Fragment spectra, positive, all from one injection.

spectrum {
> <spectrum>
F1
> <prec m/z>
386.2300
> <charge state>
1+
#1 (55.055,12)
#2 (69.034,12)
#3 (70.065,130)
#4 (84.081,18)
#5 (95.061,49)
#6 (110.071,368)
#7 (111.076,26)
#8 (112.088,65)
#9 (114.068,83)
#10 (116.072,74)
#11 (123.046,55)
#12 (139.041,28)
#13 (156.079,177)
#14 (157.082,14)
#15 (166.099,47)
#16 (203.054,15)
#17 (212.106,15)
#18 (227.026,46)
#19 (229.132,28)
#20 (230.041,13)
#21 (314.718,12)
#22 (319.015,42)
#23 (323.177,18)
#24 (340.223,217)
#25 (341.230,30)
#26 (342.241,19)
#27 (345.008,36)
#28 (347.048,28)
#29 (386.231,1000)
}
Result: Mass differences fit CH2O2 to 340.223. Fragments with one fitting formula: 116.072 C5H10NO2+, 95.061 C5H7N2+, 70.065 C4H8N+. Tentative formulas, best first: C18H32N3O6+ 0.13. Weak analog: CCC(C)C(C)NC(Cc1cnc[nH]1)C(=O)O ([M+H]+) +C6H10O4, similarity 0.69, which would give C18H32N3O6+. It comes off at 1.2 min.

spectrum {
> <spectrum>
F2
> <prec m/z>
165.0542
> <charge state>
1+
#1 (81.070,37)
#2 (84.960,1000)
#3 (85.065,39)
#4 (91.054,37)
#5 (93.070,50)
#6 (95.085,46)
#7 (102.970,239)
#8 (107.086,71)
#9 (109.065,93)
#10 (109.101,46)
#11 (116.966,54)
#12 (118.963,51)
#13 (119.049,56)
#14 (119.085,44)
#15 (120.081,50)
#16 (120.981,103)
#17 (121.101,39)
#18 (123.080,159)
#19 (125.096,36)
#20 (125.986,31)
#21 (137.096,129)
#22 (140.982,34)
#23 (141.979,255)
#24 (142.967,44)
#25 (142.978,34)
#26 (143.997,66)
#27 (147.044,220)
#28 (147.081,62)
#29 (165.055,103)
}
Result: Best ion formula, uncertain: C9H9O3+. Some main peaks are unassigned, so the spectrum may be mixed. It comes off at 1.2 min.

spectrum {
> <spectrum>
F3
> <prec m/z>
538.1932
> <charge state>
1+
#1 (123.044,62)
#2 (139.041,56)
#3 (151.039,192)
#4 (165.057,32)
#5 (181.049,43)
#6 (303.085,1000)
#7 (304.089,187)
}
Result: Tentative formulas, best first: C25H32NO12+ 0.27; C26H36NO7S2+ 0.23. It comes off at 1.3 min.

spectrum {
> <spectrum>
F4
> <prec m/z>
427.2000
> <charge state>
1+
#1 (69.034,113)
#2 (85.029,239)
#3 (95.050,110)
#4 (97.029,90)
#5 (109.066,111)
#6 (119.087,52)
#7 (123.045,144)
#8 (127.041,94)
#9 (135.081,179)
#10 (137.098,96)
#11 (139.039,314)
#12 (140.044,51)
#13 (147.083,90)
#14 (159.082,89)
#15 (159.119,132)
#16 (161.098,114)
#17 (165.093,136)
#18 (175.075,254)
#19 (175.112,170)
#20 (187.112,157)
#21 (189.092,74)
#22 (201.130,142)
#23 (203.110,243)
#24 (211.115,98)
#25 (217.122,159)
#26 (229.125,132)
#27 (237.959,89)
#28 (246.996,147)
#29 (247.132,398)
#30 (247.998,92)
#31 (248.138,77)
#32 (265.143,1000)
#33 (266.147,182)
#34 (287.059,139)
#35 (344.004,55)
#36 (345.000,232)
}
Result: Fragments with one fitting formula: 109.066 C7H9O+, 97.029 C5H5O2+, 95.050 C6H7O+, 85.029 C4H5O2+. It comes off at 1.3 min.

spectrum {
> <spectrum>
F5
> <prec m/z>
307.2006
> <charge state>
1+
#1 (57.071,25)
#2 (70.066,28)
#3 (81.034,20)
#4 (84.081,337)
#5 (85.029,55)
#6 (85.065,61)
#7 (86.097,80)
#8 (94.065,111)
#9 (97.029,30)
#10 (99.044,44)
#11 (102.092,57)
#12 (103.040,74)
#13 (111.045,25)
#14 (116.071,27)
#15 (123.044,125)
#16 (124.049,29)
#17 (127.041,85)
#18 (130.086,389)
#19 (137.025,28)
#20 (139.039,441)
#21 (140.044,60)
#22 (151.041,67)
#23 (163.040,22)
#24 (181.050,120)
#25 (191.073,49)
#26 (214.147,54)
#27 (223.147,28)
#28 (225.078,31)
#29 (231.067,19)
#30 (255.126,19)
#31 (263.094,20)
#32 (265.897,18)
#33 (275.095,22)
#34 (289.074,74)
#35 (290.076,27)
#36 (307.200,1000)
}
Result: Best ion formula, uncertain: C17H27N2O3+. The call may need more than this one scan. It comes off at 1.4 min.
Fragment ions: 307.200: C17H27N2O3+ (precursor) | 163.040: C9H7O3+ | 139.039: C7H7O3+ | 137.025: C7H5O3+ | 130.086: C6H12NO2+ | 123.044: C7H7O2+ | 116.071: C5H10NO2+ | 111.045: C6H7O2+ | 103.040: C4H7O3+ | 102.092: C5H12NO+ | 99.044: C5H7O2+ | 97.029: C5H5O2+ | 94.065: C6H8N+ | 86.097: C5H12N+ | 85.065: C5H9O+ | 85.029: C4H5O2+ | 84.081: C5H10N+ | 81.034: C5H5O+ | 70.066: C4H8N+ | 57.071: C4H9+

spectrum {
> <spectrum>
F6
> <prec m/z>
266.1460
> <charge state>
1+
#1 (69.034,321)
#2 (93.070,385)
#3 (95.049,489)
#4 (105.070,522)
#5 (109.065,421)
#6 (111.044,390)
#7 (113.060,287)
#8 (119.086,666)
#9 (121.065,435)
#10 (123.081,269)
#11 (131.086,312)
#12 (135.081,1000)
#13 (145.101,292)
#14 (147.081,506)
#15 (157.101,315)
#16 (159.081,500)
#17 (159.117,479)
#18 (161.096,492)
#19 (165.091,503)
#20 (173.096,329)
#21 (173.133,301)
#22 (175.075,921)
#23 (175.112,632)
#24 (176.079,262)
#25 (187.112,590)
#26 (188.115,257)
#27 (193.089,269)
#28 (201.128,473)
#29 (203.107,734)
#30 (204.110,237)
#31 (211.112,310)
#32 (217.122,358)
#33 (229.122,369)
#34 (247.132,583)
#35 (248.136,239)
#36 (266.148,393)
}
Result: Best ion formula, uncertain: C15H21O4+. What was isolated is the M+1 isotope of that ion. It comes off at 1.4 min.

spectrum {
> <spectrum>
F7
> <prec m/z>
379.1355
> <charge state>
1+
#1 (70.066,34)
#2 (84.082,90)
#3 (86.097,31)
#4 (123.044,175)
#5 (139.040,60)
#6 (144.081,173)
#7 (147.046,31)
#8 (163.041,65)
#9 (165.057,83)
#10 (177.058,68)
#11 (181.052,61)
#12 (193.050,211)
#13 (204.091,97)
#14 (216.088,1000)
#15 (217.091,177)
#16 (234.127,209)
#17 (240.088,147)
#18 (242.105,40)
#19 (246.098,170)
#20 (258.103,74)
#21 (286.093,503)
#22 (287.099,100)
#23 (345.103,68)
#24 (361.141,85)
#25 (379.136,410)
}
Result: Best ion formula, uncertain: C15H19N6O6+. The call may need more than this one scan. It comes off at 1.4 min.
Fragment ions: 379.136: C15H19N6O6+ (precursor) | 287.099: C10H15N4O6+ | 286.093: C13H12N5O3+ | 242.105: C12H12N5O+ | 144.081: C10H10N+ | 123.044: C7H7O2+ | 84.082: C5H10N+
Chance of each structure for C15H18N6O6 [M+H]+: COC(=O)NC(C(=O)O)C(O)Cc1c(C)nc2n(C)c3nc[nH]c3c(=O)n12 (in silico), p=10% | not listed, p=90%

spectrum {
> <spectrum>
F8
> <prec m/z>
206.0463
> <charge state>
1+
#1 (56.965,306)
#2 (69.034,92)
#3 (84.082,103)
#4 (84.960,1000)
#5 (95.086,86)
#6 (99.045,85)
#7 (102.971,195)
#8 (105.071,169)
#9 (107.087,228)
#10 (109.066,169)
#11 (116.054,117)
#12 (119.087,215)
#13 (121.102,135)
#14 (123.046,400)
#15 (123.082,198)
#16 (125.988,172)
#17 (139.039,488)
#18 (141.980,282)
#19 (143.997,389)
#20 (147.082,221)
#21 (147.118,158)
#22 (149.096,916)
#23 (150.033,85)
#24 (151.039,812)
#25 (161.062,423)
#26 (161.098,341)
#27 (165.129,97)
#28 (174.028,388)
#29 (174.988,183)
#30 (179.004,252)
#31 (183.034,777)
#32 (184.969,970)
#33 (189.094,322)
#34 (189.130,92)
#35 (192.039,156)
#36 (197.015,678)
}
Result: Likely calcium adduct ion: CaC7H13NO2Na+. It comes off at 1.4 min.

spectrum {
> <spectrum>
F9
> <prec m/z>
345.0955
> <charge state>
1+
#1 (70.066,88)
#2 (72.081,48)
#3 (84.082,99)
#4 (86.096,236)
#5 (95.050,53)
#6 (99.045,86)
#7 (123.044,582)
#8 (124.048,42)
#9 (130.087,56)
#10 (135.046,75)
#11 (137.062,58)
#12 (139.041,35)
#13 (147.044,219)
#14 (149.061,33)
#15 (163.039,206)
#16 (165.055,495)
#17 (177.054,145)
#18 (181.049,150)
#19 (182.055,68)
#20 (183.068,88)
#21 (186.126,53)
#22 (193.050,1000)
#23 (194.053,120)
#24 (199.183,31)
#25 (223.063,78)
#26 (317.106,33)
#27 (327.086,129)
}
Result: Mass differences fit H2O to 327.086. Fragments with one fitting formula: 130.087 C6H12NO2+, 99.045 C5H7O2+, 86.096 C5H12N+, 84.082 C5H10N+, 70.066 C4H8N+. Tentative formulas, best first: C13H18ClN4O5+ 0.11. It comes off at 1.5 min.

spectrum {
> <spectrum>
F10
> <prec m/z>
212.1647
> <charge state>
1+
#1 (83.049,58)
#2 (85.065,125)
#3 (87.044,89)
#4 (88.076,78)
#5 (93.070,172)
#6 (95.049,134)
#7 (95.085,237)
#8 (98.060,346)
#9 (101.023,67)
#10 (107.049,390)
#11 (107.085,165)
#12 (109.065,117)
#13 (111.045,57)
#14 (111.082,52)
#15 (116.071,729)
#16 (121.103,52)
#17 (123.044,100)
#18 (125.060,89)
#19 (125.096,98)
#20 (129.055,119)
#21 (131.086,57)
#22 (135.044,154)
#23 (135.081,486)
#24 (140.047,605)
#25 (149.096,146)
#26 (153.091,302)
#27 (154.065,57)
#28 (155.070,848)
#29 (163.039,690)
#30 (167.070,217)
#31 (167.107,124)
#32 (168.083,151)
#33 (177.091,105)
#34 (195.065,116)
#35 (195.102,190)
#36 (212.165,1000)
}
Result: Ion C12H22NO2+, likely [M+H]+ of C12H21NO2; structure open. A better scan would help confirm this. It comes off at 1.5 min.
Fragment ions: 212.165: C12H22NO2+ (precursor) | 167.107: C10H15O2+ | 153.091: C9H13O2+ | 149.096: C10H13O+ | 135.081: C9H11O+ | 131.086: C10H11+ | 125.060: C7H9O2+ | 121.103: C9H13+ | 116.071: C5H10NO2+ | 111.082: C7H11O+ | 111.045: C6H7O2+ | 109.065: C7H9O+ | 107.085: C8H11+ | 107.049: C7H7O+ | 98.060: C5H8NO+ | 95.085: C7H11+ | 95.049: C6H7O+ | 93.070: C7H9+ | 88.076: C4H10NO+ | 87.044: C4H7O2+ | 85.065: C5H9O+ | 83.049: C5H7O+

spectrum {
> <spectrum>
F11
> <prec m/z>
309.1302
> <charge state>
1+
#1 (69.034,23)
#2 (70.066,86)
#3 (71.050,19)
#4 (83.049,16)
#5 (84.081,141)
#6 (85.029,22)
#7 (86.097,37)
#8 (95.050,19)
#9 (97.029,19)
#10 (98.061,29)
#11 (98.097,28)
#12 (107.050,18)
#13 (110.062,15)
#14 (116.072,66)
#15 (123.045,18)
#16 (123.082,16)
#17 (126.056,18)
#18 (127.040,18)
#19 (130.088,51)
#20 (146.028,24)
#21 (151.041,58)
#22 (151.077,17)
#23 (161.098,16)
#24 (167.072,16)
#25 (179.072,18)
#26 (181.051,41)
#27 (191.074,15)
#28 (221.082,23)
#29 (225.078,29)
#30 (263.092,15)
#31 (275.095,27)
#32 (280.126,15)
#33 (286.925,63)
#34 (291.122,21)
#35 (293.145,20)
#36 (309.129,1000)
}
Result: Mass differences fit H2O to 291.122. Fragments with one fitting formula: 130.088 C6H12NO2+, 98.097 C6H12N+, 97.029 C5H5O2+, 86.097 C5H12N+, 85.029 C4H5O2+, 84.081 C5H10N+, 70.066 C4H8N+. It comes off at 1.5 min.

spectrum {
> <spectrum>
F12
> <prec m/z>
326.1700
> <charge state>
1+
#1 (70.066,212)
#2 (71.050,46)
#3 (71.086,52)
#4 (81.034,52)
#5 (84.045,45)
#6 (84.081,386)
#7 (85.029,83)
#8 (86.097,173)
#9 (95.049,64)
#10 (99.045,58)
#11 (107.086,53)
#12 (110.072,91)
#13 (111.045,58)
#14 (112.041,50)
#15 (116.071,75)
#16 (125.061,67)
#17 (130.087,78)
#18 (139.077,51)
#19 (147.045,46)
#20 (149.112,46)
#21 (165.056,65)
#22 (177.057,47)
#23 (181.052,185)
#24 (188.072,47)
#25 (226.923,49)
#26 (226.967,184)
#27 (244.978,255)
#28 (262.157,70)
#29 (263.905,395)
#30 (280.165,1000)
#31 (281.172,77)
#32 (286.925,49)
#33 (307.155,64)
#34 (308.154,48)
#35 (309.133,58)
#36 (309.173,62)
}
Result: Mass differences fit CH2O2 to 280.165. Fragments with one fitting formula: 130.087 C6H12NO2+, 125.061 C7H9O2+, 116.071 C5H10NO2+, 111.045 C6H7O2+, 107.086 C8H11+, 99.045 C5H7O2+, 86.097 C5H12N+, 85.029 C4H5O2+, 84.081 C5H10N+, 71.086 C5H11+, 70.066 C4H8N+. It comes off at 1.5 min.

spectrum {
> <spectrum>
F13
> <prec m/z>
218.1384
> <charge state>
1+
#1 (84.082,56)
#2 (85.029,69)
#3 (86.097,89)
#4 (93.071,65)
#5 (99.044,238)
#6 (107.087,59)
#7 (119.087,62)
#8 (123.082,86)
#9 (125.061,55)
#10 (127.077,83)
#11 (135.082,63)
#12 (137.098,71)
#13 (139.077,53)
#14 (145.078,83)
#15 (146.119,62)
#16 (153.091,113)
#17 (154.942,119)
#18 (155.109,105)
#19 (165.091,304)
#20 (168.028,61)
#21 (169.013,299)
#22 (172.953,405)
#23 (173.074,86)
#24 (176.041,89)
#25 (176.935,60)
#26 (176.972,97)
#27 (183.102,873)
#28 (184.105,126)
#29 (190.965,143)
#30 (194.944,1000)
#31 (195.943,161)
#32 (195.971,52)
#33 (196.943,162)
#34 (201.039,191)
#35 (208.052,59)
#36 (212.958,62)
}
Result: Composition C10H20NO4+; not identified further. Some main peaks are unassigned, so the spectrum may be mixed. It comes off at 1.5 min.

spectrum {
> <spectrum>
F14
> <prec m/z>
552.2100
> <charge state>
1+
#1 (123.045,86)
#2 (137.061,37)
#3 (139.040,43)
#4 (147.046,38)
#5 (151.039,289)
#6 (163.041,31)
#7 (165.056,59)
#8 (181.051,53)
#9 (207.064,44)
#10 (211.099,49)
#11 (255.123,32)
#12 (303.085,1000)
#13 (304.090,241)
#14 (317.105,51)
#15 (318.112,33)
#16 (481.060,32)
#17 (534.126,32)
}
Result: Best ion formula, uncertain: C26H34NO12+. It comes off at 1.5 min.
Fragment ions: 317.105: C10H21O11+ | 303.085: C16H15O6+ | 207.064: C11H11O4+ | 151.039: C8H7O3+ | 139.040: C7H7O3+ | 123.045: C7H7O2+

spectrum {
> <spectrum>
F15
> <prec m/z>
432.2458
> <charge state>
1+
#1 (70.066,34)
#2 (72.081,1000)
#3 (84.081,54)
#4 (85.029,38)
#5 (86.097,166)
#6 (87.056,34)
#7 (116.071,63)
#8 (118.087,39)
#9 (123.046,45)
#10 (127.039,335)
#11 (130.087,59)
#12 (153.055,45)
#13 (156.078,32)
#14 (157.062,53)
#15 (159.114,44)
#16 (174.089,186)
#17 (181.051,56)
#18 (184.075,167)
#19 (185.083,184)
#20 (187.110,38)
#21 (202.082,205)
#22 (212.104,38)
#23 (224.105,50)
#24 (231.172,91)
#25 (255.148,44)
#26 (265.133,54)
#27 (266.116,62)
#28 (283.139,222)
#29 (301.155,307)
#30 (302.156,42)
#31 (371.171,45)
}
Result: Fragments with one fitting formula: 116.071 C5H10NO2+, 86.097 C5H12N+, 84.081 C5H10N+, 72.081 C4H10N+. It comes off at 1.5 min.

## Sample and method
Organism: Homo sapiens
Instrument: Q Exactive
Preparation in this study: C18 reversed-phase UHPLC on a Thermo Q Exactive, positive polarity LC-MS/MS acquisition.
Method: C18 RP-UHPLC, positive mode, Q Exactive
Material: feces
Study: ONR HumanStudy
